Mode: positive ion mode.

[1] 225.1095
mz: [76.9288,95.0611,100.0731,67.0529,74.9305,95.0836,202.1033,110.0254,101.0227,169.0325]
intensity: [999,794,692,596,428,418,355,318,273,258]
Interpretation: Tentative composition C10H18NaO4+. The call may need more than this one scan. Some main peaks are unassigned, so the spectrum may be mixed. RT 10.7 min.

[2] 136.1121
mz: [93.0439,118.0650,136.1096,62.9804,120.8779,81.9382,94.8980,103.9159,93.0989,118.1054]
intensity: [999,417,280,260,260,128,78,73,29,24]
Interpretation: Tentative composition C9H14N+. Some main peaks are unassigned, so the spectrum may be mixed. RT 10.7 min.

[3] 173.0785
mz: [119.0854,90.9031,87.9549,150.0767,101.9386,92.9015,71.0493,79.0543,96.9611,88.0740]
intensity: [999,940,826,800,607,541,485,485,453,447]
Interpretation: No annotation. RT 10.7 min.

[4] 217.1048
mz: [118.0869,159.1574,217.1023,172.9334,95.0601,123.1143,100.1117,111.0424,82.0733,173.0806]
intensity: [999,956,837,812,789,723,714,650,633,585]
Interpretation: Small ions: 95.0601 C5H7N2+. RT 10.7 min.

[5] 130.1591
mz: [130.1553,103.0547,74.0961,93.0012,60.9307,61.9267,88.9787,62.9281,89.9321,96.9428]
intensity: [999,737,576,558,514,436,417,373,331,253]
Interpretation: Mass differences fit C4H8 to 74.0961. Small ions: 74.0961 C4H12N+. RT 10.7 min.

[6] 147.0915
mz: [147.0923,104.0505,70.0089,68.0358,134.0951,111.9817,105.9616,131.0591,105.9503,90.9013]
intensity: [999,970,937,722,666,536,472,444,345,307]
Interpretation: Tentative composition C9H11N2+. A better scan would help confirm this. RT 10.8 min.

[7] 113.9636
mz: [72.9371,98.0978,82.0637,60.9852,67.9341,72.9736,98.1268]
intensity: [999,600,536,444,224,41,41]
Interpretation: Likely inorganic or metal-containing ion. A better scan would help confirm this. Estimated probability 0.77. RT 10.8 min.

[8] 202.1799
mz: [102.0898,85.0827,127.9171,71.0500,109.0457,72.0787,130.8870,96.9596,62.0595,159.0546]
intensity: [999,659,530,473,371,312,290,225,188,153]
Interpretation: Tentative composition C11H24NO2+. Some main peaks are unassigned, so the spectrum may be mixed. RT 10.8 min.

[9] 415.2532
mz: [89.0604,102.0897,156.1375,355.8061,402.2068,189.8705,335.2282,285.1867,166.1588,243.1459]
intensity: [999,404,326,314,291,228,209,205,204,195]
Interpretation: The ion is C18H39O10+. A better scan would help confirm this. Some main peaks are unassigned, so the spectrum may be mixed. RT 10.8 min.

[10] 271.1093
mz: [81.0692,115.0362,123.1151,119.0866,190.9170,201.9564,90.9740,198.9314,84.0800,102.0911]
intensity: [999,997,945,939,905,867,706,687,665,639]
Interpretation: Small ions: 84.0800 C5H10N+, 81.0692 C6H9+. RT 10.8 min.

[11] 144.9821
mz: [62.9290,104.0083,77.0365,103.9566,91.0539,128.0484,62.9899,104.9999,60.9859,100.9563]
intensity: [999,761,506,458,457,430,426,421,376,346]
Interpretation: Likely inorganic or metal-containing ion. A better scan would help confirm this. Estimated probability 0.76. RT 10.8 min.

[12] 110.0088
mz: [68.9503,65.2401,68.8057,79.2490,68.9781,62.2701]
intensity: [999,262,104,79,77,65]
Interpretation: Likely inorganic or metal-containing ion. A better scan would help confirm this. Estimated probability 0.77. RT 10.8 min.

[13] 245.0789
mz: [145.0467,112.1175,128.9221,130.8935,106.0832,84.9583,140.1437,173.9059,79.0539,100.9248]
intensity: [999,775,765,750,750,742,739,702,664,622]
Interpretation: Small ions: 79.0539 C6H7+. RT 10.9 min.

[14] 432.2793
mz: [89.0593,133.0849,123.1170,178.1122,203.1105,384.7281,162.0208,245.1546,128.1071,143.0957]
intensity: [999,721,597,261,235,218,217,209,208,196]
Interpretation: Small ions: 123.1170 C9H15+, 89.0593 C4H9O2+. RT 10.9 min.

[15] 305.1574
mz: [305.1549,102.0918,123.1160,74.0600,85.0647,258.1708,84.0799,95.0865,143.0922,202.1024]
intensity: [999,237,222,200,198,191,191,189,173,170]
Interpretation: Small ions: 143.0922 C5H11N4O+, 123.1160 C9H15+, 102.0918 C5H12NO+, 84.0799 C5H10N+, 74.0600 C3H8NO+. RT 10.9 min.

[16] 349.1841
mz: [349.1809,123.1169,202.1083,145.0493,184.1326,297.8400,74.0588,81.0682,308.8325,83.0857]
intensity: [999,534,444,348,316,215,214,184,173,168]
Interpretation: Small ions: 123.1169 C9H15+, 83.0857 C6H11+. RT 10.9 min.

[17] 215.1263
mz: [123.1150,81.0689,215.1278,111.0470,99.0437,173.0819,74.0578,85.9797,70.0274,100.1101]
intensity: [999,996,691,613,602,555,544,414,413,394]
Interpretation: Unknown. RT 10.9 min.

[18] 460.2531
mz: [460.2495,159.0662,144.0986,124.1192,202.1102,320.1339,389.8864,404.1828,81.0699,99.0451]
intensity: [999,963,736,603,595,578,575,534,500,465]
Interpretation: Small ions: 81.0699 C6H9+. RT 11.0 min.

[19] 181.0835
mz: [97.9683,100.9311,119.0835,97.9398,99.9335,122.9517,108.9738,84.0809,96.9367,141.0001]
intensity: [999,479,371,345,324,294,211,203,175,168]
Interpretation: No annotation. RT 11.0 min.

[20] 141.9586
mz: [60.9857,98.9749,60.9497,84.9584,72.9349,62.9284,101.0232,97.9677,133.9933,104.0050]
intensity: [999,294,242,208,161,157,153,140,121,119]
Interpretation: Likely inorganic or metal-containing ion. Estimated probability 0.65. RT 11.0 min.

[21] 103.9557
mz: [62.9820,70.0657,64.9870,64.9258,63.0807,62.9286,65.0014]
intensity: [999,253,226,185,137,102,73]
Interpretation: Likely inorganic or metal-containing ion. Estimated probability 0.80. RT 11.0 min.

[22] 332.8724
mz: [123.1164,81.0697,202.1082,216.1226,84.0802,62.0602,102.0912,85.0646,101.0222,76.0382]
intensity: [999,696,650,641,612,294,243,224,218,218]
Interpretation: Small ions: 123.1164 C9H15+, 84.0802 C5H10N+, 81.0697 C6H9+, 62.0602 C2H8NO+. RT 11.0 min.

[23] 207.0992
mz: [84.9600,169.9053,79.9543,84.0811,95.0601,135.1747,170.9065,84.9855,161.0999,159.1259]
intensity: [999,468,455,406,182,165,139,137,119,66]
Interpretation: Small ions: 84.0811 C5H10N+. RT 11.1 min.

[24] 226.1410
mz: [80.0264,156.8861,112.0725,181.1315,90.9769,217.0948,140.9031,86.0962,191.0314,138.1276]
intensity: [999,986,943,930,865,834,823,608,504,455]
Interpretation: Small ions: 86.0962 C5H12N+. RT 11.1 min.

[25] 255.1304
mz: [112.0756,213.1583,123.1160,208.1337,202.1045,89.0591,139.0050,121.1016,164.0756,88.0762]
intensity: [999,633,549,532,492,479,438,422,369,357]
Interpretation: Small ions: 89.0591 C4H9O2+, 88.0762 C4H10NO+. RT 11.1 min.

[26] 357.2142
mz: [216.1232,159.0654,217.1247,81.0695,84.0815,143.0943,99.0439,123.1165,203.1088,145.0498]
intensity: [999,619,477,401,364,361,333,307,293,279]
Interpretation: Small ions: 123.1165 C9H15+, 84.0815 C5H10N+, 81.0695 C6H9+. RT 11.1 min.

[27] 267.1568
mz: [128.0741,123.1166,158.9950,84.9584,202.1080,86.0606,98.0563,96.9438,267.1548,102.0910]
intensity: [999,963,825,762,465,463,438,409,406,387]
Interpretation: Tentative composition C13H24NaO4+. A better scan would help confirm this. Some main peaks are unassigned, so the spectrum may be mixed. RT 11.1 min.

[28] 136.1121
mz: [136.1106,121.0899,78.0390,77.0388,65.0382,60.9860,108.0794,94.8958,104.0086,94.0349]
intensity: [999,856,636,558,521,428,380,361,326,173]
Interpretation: Tentative composition C9H14N+. RT 11.2 min.

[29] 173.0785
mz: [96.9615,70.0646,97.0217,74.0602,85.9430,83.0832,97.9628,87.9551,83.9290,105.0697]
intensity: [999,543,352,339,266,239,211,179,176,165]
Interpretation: Small ions: 70.0646 C4H8N+. RT 11.2 min.

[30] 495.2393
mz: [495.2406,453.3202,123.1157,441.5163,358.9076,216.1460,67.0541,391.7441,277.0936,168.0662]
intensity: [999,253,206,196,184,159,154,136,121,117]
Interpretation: Small ions: 168.0662 C8H10NO3+, 67.0541 C5H7+. RT 11.2 min.

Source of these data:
Species: Homo sapiens
Mass spectrometer: 6540 Q-TOF LC/MS
Preparation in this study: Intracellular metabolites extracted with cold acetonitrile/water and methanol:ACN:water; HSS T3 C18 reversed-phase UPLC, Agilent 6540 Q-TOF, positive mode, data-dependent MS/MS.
Run details: material: MAIT cells (CD161+ TCR Va7.2+), intracellular extract; time: 16 h; treatment: anti-CD3/CD28 antibodies
Study: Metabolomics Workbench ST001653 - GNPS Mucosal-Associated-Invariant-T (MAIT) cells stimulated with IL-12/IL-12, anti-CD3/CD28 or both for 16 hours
